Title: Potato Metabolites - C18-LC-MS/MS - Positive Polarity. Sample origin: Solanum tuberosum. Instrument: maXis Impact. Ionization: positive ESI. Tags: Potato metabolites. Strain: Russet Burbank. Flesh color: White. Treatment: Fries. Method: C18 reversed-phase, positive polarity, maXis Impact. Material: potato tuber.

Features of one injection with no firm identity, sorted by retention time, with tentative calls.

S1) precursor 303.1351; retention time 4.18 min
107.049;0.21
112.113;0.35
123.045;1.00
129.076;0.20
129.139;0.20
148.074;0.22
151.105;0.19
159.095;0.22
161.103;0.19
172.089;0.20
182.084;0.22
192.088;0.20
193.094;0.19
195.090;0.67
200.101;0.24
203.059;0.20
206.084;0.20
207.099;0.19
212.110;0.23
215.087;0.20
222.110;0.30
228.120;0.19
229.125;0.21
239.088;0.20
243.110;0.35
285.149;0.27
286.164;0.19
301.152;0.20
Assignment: Best ion formula, uncertain: C16H19N2O4+. This scan alone may not settle the call.

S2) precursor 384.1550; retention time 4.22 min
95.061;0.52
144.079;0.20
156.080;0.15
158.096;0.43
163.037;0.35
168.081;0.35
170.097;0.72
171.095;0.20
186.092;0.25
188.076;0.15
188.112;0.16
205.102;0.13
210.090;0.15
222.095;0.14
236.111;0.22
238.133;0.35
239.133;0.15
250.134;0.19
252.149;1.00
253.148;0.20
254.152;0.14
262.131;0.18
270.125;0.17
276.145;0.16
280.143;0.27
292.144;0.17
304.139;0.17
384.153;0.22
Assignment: Probably not a sample metabolite as such: calcium adduct ion, CaC16H28N2O6+.

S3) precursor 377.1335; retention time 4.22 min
108.043;0.16 "C6H6NO+"
119.049;0.27 "C8H7O+"
123.044;0.65 "C7H7O2+"
135.053;0.15
136.039;0.15 "C7H6NO2+"
147.044;0.41 "C9H7O2+"
148.046;0.11
150.055;0.15 "C8H8NO2+"
160.040;0.31 "C9H6NO2+"
163.038;0.20
165.054;0.50 "C9H9O3+"
178.049;0.13 "C9H8NO3+ (loss of C9H13NO4)"
198.092;0.11 "C13H12NO+ (loss of C5H9NO6)"
200.106;0.17 "C13H14NO+ (loss of C5H7NO6)"
228.101;0.47 "C14H14NO2+ (loss of C4H7NO5)"
244.096;0.14 "C14H14NO3+ (loss of C4H7NO4)"
254.080;0.12 "C15H12NO3+ (loss of C3H9NO4)"
272.091;1.00 "C15H14NO4+ (loss of C3H7NO3)"
273.093;0.16
274.108;0.46 "C15H16NO4+ (loss of C3H5NO3)"
275.110;0.13
284.087;0.11 "C13H16O7+•"
287.105;0.10 "C15H15N2O4+ (loss of C3H6O3)"
299.102;0.26 "C16H15N2O4+ (loss of C2H6O3)"
300.087;0.77 "C16H14NO5+ (loss of C2H7NO2)"
314.105;0.27
324.086;0.30 "C18H14NO5+ (loss of 2 H2O + NH3)"
342.096;0.46 "C18H16NO6+ (loss of H2O + NH3)"
Assignment: Best ion formula, uncertain: C18H21N2O7+.

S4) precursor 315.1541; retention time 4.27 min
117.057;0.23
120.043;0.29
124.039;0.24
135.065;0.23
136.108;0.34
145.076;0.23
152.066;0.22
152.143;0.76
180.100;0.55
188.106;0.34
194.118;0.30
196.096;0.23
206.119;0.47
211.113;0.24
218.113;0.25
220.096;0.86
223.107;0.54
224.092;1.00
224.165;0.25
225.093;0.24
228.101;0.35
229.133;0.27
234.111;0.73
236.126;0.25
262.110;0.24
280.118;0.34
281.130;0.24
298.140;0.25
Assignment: Losses from the precursor: H2O + NH3 to 280.118, C3H9NO2 to 224.092. Candidate ion formulas, none certain: C14H23N2O6+ 0.28.

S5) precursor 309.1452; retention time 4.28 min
121.078;0.26
136.073;0.28
149.106;0.24
157.076;0.26 "C10H9N2+ (loss of C5H12O5)"
159.092;0.35 "C10H11N2+ (loss of C5H10O5)"
163.085;0.33
171.096;0.35
172.101;0.24 "C11H12N2+•"
173.108;0.28 "C11H13N2+ (loss of C4H8O5)"
183.095;0.40
184.099;0.30 "C12H12N2+•"
185.070;0.26
197.073;0.27
199.123;0.25 "C13H15N2+ (loss of C2H6O5)"
200.094;0.48 "C12H12N2O+•"
203.081;0.24 "C11H11N2O2+ (loss of C4H10O3)"
205.099;0.24
213.102;1.00 "C13H13N2O+ (loss of C2H8O4)"
227.119;0.45 "C14H15N2O+ (loss of CH6O4)"
228.100;0.28 "C14H14NO2+ (loss of CH7NO3)"
237.133;0.24
243.110;0.29 "C11H17NO5+•"
255.110;0.58 "C12H17NO5+•"
262.110;0.27
263.101;0.27 "C13H15N2O4+ (loss of C2H6O)"
273.124;0.39 "C15H17N2O3+ (loss of 2 H2O)"
291.133;0.71 "C15H19N2O4+ (loss of H2O)"
307.204;0.27
Assignment: Best ion formula, uncertain: C15H21N2O5+.

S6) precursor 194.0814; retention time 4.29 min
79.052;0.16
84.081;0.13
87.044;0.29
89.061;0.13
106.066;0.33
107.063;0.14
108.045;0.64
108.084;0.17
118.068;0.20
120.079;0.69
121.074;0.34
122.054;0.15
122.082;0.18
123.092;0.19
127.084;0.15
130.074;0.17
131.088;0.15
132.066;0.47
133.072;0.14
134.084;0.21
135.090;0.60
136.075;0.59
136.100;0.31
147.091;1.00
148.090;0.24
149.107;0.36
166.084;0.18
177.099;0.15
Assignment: Best ion formula, uncertain: C10H12NO3+. This scan alone may not settle the call. Much of the strong signal is not assigned to this ion.

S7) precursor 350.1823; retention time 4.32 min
98.061;0.20 "C5H8NO+"
108.044;0.10 "C6H6NO+"
117.060;0.08
132.081;0.28 "C9H10N+"
134.096;0.08 "C9H12N+"
160.075;0.42 "C10H10NO+ (loss of C6H14N4O3)"
162.090;0.10
163.051;0.22 "C8H7N2O2+ (loss of C8H17N3O2)"
166.086;0.09 "C9H12NO2+ (loss of C7H12N4O2)"
175.088;0.07 "C10H11N2O+ (loss of C6H13N3O3)"
177.100;0.09
188.070;0.17 "C11H10NO2+ (loss of C5H14N4O2)"
202.099;0.12 "C13H14O2+•"
203.083;0.07
205.096;0.26
206.125;0.07 "C6H16N5O3+ (loss of C10H8O)"
219.082;0.07
227.115;0.07 "C9H15N4O3+ (loss of C7H9NO)"
230.092;0.08 "C12H12N3O2+ (loss of C4H12N2O2)"
245.127;0.17 "C14H17N2O2+ (loss of C2H7N3O2)"
262.158;0.09
263.140;0.07 "C14H19N2O3+ (loss of C2H5N3O)"
290.150;0.50 "C15H20N3O3+ (loss of CH4N2O)"
291.134;1.00 "C15H19N2O4+ (loss of CH5N3)"
292.138;0.17
293.112;0.09
333.158;0.11 "C16H21N4O4+ (loss of NH3)"
350.181;0.42 "C16H24N5O4+ (precursor)"
Assignment: C16H24N5O4+; most likely C16H23N5O4 as [M+H]+. No structure assigned.

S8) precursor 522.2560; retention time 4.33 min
94.064;0.09 "C6H8N+"
118.086;0.10 "C5H12NO2+"
120.081;1.00 "C8H10N+"
121.087;0.22
130.051;0.11
165.102;0.46 "C9H13N2O+"
184.066;0.10
186.090;0.11
212.108;0.10 "C14H14NO+"
225.128;0.09 "C16H17O+"
229.116;0.21 "C5H17N4O6+"
235.111;0.12 "C17H15O+"
240.091;0.09
242.081;0.11 "C14H12NO3+"
247.129;0.11 "C10H19N2O5+"
248.140;0.11 "C13H18N3O2+"
259.108;0.19 "C14H15N2O3+"
260.121;0.10 "C5H18N5O7+"
276.133;0.33 "C14H18N3O3+"
277.137;0.11
313.131;0.10 "C16H17N4O3+"
315.136;0.09
357.187;0.17
397.161;0.09 "C18H25N2O8+ (loss of C6H11N3)"
402.182;0.11
405.172;0.12
519.268;0.09
522.260;0.11 "C24H36N5O8+ (precursor)"
Assignment: C24H36N5O8+; most likely C24H35N5O8 as [M+H]+. No structure assigned. This scan alone may not settle the call.
Structure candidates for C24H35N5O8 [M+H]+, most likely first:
CC(C)C(NC(=O)C(CCC(=O)O)NC(=O)C(CCC(N)=O)NC(=O)C(N)Cc1ccccc1)C(=O)O (in silico) 0.17
other 0.83

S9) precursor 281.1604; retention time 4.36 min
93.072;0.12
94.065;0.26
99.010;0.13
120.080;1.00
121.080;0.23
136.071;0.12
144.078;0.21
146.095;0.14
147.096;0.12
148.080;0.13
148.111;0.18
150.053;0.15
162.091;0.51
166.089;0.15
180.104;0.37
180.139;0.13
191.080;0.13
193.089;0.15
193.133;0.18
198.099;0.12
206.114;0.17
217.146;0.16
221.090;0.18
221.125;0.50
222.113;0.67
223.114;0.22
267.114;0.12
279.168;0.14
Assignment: By mass alone: 120.080 C8H10N+. Often a marker: 120.080 (phenylalanine immonium); isomers are possible. Candidate ion formulas, none certain: C13H21N4O3+ 0.09.

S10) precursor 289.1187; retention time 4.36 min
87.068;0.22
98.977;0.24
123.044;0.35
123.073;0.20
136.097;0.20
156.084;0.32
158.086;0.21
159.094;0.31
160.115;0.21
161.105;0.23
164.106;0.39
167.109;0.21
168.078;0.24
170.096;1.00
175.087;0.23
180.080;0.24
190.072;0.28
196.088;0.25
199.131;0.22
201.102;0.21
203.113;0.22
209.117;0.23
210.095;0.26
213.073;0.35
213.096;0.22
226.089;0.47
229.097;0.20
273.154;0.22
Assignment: Best ion formula, uncertain: C15H17N2O4+. Much of the strong signal is not assigned to this ion.

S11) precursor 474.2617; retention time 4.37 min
123.044;0.11 "C7H7O2+ (*Cc1ccc(O)c(O)c1)"
165.055;0.14 "C9H9O3+ (*C(=O)CCc1ccc(O)c(O)c1)"
222.113;1.00 "C12H16NO3+ (*CCCNC(=O)CCc1ccc(O)c(O)c1)"
223.116;0.12
236.128;0.07 "C13H18NO3+ (*CCCCNC(=O)CCc1ccc(O)c(O)c1)"
293.186;0.03
310.212;0.02
457.235;0.02
474.261;0.34 "C25H36N3O6+ (precursor)"
Assignment: [M+H]+ of C25H35N3O6, probably Di-dihydrocaffeoyl spermidine, O=C(CCc1ccc(O)c(O)c1)NCCCCNCCCNC(=O)CCc1ccc(O)c(O)c1.
Structure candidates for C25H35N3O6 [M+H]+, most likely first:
Di-dihydrocaffeoyl spermidine, O=C(CCc1ccc(O)c(O)c1)NCCCCNCCCNC(=O)CCc1ccc(O)c(O)c1 0.81
NCCCCN(CCCNC(=O)CCc1ccc(O)c(O)c1)C(=O)CCc1ccc(O)c(O)c1 0.06
NCCCNCCCCN(C(=O)CCc1ccc(O)c(O)c1)C(=O)CCc1ccc(O)c(O)c1 0.03
NCCCN(CCCCNC(=O)CCc1ccc(O)c(O)c1)C(=O)CCc1ccc(O)c(O)c1 0.03
other 0.07

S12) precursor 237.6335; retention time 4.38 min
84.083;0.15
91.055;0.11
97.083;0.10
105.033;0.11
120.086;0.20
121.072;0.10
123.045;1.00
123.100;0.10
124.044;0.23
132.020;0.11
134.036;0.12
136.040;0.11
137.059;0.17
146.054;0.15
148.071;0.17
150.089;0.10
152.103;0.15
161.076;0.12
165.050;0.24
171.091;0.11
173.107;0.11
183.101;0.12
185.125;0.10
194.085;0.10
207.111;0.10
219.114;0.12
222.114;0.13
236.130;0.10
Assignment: Unknown.

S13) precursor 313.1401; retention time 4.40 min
105.071;0.06 "C8H9+"
108.045;0.12 "C6H6NO+"
118.027;0.07
132.043;0.10 "C8H6NO+ (loss of C6H15NO5)"
136.039;0.16 "C7H6NO2+ (loss of C7H15NO4)"
136.111;0.10
147.091;0.07 "C9H11N2+ (loss of C5H10O6)"
150.054;0.16 "C8H8NO2+ (loss of C6H13NO4)"
152.109;0.07
160.039;0.10 "C9H6NO2+ (loss of C5H15NO4)"
161.067;0.06
164.107;0.35 "C10H14NO+ (loss of C4H7NO5)"
180.102;0.22 "C10H14NO2+ (loss of C4H7NO4)"
189.102;0.08 "C11H13N2O+ (loss of C3H8O5)"
190.087;0.09 "C11H12NO2+ (loss of C3H9NO4)"
204.101;0.09 "C12H14NO2+ (loss of C2H7NO4)"
208.096;1.00 "C11H14NO3+ (loss of C3H7NO3)"
209.100;0.11
210.112;0.20 "C11H16NO3+ (loss of C3H5NO3)"
218.082;0.07 "C12H12NO3+ (loss of C2H9NO3)"
220.096;0.15 "C12H14NO3+ (loss of C2H7NO3)"
223.105;0.10
235.108;0.19 "C12H15N2O3+ (loss of C2H6O3)"
236.092;0.77 "C12H14NO4+ (loss of C2H7NO2)"
237.094;0.11
250.107;0.25 "C13H16NO4+ (loss of CH5NO2)"
260.091;0.35 "C14H14NO4+ (loss of 2 H2O + NH3)"
278.102;0.20 "C14H16NO5+ (loss of H2O + NH3)"
Assignment: C14H21N2O6+; most likely C14H20N2O6 as [M+H]+. No structure assigned.

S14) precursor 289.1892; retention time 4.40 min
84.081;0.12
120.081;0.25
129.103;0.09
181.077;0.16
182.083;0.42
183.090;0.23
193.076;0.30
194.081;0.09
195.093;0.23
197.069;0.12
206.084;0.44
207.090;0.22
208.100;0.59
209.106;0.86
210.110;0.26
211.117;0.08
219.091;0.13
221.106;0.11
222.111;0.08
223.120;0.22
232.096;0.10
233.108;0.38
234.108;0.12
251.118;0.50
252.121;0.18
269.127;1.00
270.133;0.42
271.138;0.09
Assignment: By mass alone: 120.081 C8H10N+, 84.081 C5H10N+. Often a marker: 120.081 (phenylalanine immonium); isomers are possible.

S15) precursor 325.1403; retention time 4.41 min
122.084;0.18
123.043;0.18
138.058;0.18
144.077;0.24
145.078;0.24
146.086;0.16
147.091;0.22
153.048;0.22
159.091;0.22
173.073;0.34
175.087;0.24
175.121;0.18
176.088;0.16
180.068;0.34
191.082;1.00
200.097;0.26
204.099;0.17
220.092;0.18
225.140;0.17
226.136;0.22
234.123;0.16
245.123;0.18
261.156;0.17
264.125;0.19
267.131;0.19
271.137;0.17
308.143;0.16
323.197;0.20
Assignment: Best ion formula, uncertain: C15H21N2O6+. This scan alone may not settle the call.

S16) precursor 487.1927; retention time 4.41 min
81.033;0.03
99.045;0.03
123.044;0.04
127.038;0.04 "C6H7O3+"
130.056;0.03
134.097;0.04
146.058;0.03
163.083;0.05
165.057;0.03
175.086;0.08 "C10H11N2O+"
182.060;0.03
191.082;1.00 "C10H11N2O2+"
192.085;0.08
194.077;0.04
208.091;0.03
222.113;0.16 "C12H16NO3+"
233.094;0.05 "C12H13N2O3+"
236.130;0.03
281.117;0.03
307.128;0.44 "C15H19N2O5+ (loss of C6H12O6)"
308.132;0.06
317.165;0.03
325.139;0.44 "C15H21N2O6+ (loss of C6H10O5)"
326.143;0.10
327.142;0.05
457.188;0.03
469.196;0.03
485.224;0.04
Assignment: C21H31N2O11+; most likely C21H30N2O11 as [M+H]+. No structure assigned.

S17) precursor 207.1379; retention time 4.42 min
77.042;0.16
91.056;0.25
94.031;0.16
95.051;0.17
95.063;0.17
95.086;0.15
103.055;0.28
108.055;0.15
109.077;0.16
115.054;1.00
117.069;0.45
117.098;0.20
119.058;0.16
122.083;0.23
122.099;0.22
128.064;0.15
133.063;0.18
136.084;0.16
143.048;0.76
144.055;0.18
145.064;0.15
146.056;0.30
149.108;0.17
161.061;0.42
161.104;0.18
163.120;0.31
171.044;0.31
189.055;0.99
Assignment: Best ion formula, uncertain: C13H19O2+. Much of the strong signal is not assigned to this ion.

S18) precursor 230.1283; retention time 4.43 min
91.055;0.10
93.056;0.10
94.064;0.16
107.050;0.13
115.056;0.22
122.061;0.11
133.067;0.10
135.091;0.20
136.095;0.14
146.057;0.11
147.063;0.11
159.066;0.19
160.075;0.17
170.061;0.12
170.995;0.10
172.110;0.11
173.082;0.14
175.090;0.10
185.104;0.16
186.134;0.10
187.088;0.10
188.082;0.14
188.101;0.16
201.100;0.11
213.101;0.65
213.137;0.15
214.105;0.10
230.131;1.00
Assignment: Best ion formula, uncertain: C13H16N3O+.

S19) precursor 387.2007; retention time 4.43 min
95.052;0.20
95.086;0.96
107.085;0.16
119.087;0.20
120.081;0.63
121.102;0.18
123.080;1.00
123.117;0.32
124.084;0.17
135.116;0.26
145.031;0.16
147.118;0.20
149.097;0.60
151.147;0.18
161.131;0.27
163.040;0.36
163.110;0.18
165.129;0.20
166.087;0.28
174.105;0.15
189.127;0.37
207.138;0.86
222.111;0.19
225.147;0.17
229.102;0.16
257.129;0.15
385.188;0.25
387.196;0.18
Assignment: Losses from the precursor: C6H10O5 to 225.147, C6H12O6 to 207.138. By mass alone: 149.097 C10H13O+, 147.118 C11H15+, 123.117 C9H15+, 121.102 C9H13+, 120.081 C8H10N+, 119.087 C9H11+, 107.085 C8H11+, 95.086 C7H11+. Often a marker: 120.081 (phenylalanine immonium); isomers are possible. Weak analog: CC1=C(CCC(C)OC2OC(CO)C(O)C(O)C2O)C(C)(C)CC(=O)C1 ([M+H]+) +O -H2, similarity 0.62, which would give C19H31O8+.
